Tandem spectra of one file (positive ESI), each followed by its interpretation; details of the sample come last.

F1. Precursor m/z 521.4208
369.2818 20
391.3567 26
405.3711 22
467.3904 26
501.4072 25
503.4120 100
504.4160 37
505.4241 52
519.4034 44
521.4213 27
The ion is C32H57O5+. This scan alone may not settle the call. It comes off at 10.8 min.

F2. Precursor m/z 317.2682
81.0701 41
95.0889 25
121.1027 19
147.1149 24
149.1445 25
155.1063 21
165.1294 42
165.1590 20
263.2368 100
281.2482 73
[M+H]+ of C18H36O4; a weak lead is 9,10-Dihydroxystearic acid, CCCCCCCCC(O)C(O)CCCCCCCC(=O)O or something close to it. Some main peaks are unassigned, so the spectrum may be mixed. It comes off at 10.8 min.

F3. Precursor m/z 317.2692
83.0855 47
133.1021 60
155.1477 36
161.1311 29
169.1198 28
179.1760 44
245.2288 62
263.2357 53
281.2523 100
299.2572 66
Ion formula probably C18H37O4+. It comes off at 10.7 min.

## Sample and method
Source: Homo sapiens
MS platform: maXis 4G
Preparation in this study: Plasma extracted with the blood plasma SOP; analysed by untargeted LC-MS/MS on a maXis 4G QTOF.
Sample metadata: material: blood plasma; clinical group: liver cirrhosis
Dataset: Nobel twin study blood plasma
Repository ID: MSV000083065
